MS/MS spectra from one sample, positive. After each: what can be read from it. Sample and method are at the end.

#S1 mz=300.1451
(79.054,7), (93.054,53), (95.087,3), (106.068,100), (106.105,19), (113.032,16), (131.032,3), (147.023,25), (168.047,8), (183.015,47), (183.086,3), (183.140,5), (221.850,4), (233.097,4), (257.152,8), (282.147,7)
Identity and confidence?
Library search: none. Formula: undetermined. By mass alone: 93.054 C3H9O3+, 79.054 C6H7+. Eluted at 15 s.

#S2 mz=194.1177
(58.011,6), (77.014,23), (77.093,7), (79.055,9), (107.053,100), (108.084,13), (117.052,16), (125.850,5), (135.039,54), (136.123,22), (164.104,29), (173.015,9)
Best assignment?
Composition C11H16NO2+; not identified further. Much of the strong signal is not assigned to this ion. Eluted at 16 s.

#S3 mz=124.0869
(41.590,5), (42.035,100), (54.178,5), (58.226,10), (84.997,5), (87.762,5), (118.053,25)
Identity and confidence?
C6H10N3+; most likely C6H9N3 as [M+H]+. No structure assigned. Eluted at 22 s.

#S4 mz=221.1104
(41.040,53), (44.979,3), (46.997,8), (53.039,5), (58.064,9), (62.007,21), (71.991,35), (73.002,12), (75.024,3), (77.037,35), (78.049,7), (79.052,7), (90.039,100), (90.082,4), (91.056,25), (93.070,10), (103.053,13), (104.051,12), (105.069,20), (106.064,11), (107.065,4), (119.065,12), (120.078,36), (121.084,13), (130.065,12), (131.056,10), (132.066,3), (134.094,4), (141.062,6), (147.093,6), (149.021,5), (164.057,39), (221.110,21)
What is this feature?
[M+H]+ of C12H16N2S; best candidate, uncertain: Xylazine, Cc1cccc(C)c1NC1=NCCCS1. Eluted at 28 s.

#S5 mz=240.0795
(51.022,7), (55.017,25) C3H3O+, (57.037,7), (63.022,20), (65.037,4), (65.916,3), (67.054,7) C5H7+, (75.024,6), (77.041,21), (77.067,4), (89.037,9), (93.033,18) C6H5O+, (93.061,6), (98.997,18), (100.997,4), (102.041,12), (110.998,28), (115.054,89) C9H7+, (116.056,29), (122.879,5), (125.018,43), (127.009,10), (127.054,21) C10H7+, (128.056,15), (129.071,8), (130.078,8), (141.069,100) C11H9+ loss of CH6ClNO2, (142.075,21), (151.028,4), (153.074,8), (154.020,21), (167.013,21) C8H6ClNO+•, (169.064,13) C9H12ClN+•, (170.074,5) C9H13ClN+ loss of C3H2O2, (179.022,13), (206.040,9)
Which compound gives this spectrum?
Likely Hydroxynorketamine, NC1(c2ccccc2Cl)CCCC(O)C1=O (C12H14ClNO2, [M+H]+). This scan alone may not settle the call. (p = 0.70). Eluted at 28 s.
Possible structures for C12H14ClNO2 [M+H]+ (probability): Hydroxynorketamine, NC1(c2ccccc2Cl)CCCC(O)C1=O 0.70; something else 0.30

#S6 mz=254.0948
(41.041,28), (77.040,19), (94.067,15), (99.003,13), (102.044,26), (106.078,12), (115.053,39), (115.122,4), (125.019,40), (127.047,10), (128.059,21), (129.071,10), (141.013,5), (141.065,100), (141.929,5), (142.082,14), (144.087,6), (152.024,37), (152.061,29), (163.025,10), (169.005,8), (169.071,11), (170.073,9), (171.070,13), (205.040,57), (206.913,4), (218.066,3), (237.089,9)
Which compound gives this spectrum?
Ion formula probably C13H17ClNO2+. The call may need more than this one scan. Much of the strong signal is not assigned to this ion. Eluted at 28 s.

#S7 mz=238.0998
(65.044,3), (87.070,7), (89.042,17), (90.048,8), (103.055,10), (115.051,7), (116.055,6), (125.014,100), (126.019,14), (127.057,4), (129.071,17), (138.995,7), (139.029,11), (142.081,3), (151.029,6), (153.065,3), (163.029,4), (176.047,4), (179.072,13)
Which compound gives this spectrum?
Ion formula probably C13H17ClNO+. Eluted at 29 s.

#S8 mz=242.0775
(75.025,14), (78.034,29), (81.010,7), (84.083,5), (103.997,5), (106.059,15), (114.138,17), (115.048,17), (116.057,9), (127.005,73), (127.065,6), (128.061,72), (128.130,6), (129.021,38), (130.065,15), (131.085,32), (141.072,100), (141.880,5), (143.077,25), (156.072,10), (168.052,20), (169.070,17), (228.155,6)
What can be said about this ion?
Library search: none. Formula: undetermined. By mass alone: 130.065 C9H8N+, 78.034 C5H4N+. Eluted at 29 s.

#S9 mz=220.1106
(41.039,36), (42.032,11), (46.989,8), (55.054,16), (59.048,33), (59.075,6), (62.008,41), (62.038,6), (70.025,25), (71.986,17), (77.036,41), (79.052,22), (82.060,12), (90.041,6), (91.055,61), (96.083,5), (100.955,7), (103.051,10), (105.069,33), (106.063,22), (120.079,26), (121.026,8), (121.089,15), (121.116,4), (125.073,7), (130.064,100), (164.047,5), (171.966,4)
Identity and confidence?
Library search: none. Formula: undetermined. By mass alone: 105.069 C8H9+, 91.055 C7H7+, 55.054 C4H7+, 41.039 C3H5+. Eluted at 30 s.

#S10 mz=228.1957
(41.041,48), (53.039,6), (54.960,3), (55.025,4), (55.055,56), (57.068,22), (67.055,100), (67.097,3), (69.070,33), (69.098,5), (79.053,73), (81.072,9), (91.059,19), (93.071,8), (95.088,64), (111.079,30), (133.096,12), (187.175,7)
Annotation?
Ion formula probably C13H26NO2+. The call may need more than this one scan. Eluted at 34 s.

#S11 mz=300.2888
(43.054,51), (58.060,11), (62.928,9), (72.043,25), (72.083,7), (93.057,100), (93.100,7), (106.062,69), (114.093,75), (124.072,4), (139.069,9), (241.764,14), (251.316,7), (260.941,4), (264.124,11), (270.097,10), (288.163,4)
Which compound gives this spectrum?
Ion formula probably C18H38NO2+. Eluted at 42 s.

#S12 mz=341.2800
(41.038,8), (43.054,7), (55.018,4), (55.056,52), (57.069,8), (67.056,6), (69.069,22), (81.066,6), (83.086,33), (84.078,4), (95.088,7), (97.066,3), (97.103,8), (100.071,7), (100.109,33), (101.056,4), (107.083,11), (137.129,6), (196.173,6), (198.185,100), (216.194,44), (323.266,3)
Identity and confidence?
Composition C19H37N2O3+; not identified further. This scan alone may not settle the call. Eluted at 45 s.

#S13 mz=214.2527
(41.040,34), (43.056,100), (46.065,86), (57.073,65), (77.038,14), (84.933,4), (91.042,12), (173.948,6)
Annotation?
Ion formula probably C14H32N+. The call may need more than this one scan. Eluted at 45 s.

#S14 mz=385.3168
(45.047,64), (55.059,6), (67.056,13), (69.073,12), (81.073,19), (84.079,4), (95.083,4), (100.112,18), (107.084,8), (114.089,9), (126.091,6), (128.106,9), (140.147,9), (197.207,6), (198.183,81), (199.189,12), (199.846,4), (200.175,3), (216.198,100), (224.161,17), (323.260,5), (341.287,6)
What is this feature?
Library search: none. Formula: undetermined. By mass alone: 126.091 C7H12NO+, 100.112 C6H14N+. Eluted at 45 s.

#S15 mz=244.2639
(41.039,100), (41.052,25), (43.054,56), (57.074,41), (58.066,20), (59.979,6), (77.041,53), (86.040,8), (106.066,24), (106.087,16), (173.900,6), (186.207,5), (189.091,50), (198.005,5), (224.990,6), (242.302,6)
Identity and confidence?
Ion formula probably C15H34NO+. Eluted at 46 s.

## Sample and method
Organism: Mus musculus
Preparation in this study: Plasma lipidomics by CSH column LC-QTOF (Agilent 6530B), positive mode, MS/MS of pooled samples.
Run details: material: plasma; health: diabetic; strain: NOD; method: CSH lipidomics, positive mode, MS/MS, Agilent 6530B QTOF
Title: Metabolomics Workbench ST000075 - GNPS - Combined Metabolomics and Lipidomics of Type 1 Diabetes (QTOF)
